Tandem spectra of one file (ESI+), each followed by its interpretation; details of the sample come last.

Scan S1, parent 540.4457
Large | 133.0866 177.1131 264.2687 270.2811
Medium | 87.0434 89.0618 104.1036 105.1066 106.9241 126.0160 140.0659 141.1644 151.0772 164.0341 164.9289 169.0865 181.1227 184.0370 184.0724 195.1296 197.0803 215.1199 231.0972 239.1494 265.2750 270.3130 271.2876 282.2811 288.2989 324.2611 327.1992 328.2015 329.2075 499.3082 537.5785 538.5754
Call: Best ion formula, uncertain: C28H62NO8+. Observed at 506 s.

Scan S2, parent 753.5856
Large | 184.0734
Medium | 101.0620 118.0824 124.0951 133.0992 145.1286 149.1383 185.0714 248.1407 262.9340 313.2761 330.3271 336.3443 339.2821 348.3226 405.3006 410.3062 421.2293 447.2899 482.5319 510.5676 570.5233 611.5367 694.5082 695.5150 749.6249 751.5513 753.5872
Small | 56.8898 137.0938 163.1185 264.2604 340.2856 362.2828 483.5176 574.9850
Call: Best ion formula, uncertain: C41H83N2NaO6P+. This ion alone may not settle the call. Observed at 575 s.
Peaks: 753.5872 = precursor | 482.5319 = C32H68NO+ | 410.3062 = C27H40NO2+ | 348.3226 = C21H43NNaO+ | 340.2856 = C20H38NO3+ | 137.0938 = C7H14NaO+

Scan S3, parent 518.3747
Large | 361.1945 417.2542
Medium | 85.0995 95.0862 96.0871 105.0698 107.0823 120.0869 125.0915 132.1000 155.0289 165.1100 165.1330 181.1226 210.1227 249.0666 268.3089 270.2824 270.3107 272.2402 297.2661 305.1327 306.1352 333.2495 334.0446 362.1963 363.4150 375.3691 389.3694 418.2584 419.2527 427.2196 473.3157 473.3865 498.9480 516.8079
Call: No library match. No confident formula. Neutral losses: C2H7N to 473.3157. Fragments with one fitting formula: 105.0698 C8H9+, 95.0862 C7H11+. Observed at 597 s.

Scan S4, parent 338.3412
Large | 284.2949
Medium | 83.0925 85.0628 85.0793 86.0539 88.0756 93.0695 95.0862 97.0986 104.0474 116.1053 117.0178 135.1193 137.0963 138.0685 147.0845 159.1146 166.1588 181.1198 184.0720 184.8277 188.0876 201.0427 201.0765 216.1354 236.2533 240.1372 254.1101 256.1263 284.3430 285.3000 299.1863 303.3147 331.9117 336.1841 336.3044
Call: Best ion formula, uncertain: C22H44NO+. Much of the strong signal is not assigned to this ion. Observed at 609 s.

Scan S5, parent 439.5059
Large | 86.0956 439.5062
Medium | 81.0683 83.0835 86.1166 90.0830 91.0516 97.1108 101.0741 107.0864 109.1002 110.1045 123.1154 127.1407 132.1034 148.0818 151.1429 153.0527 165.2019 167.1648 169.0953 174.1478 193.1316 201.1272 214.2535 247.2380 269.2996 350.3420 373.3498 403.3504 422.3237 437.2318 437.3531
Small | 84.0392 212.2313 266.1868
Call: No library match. No confident formula. Fragments with one fitting formula: 107.0864 C8H11+, 86.0956 C5H12N+. Observed at 609 s.

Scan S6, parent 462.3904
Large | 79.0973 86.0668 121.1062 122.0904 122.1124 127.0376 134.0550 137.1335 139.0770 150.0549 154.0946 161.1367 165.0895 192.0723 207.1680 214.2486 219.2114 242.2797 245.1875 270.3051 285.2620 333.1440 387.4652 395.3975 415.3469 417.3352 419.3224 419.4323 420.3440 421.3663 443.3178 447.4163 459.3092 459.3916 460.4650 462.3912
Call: Best ion formula, uncertain: C27H53NNaO3+. This ion alone may not settle the call. Much of the strong signal is not assigned to this ion. Observed at 646 s.

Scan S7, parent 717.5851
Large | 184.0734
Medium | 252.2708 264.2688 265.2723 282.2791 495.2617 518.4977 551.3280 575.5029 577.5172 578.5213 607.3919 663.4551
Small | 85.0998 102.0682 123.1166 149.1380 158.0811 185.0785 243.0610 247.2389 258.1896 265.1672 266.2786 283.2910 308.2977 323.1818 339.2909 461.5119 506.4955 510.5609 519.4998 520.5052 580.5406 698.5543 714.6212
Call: A weak lead: SM 35:1;O2, C40H81N2O6P, [M+H]+. A better scan would help confirm this. Observed at 661 s.
Peaks: 510.5609 = C34H72NO+ | 506.4955 = C33H64NO2+ | 282.2791 = C18H36NO+ | 265.1672 = C11H26N2O3P+ | 264.2688 = C18H34N+ | 247.2389 = C13H31N2O2+ | 158.0811 = C7H12NO3+ | 123.1166 = C9H15+

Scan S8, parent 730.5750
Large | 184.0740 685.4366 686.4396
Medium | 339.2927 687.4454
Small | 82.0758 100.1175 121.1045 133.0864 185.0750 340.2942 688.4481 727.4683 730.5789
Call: Best ion formula, uncertain: C41H81NO7P+. A better scan would help confirm this. Much of the strong signal is not assigned to this ion. Observed at 661 s.

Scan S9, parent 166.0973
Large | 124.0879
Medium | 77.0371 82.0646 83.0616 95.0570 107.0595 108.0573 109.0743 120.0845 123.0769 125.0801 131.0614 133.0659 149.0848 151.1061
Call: C8H12N3O+; most likely C8H11N3O as [M+H]+. No structure assigned. Observed at 682 s.

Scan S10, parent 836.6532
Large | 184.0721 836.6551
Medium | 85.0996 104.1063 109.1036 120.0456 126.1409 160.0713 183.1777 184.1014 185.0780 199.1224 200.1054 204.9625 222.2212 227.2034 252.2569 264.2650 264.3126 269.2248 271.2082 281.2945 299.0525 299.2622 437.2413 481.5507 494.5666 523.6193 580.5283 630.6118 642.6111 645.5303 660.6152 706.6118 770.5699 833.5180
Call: Best ion formula, uncertain: C49H91NO7P+. A better scan would help confirm this. Observed at 707 s.

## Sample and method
Organism listed for the study: Pseudomonas aeruginosa group
MS platform: maXis
Study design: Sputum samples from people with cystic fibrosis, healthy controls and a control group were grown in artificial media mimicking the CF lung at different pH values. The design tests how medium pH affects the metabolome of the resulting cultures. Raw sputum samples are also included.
Material: sputum culture in artificial CF medium
Health: cystic fibrosis
Setting: pH 6
Study: WinCF pH Experiments
Accession: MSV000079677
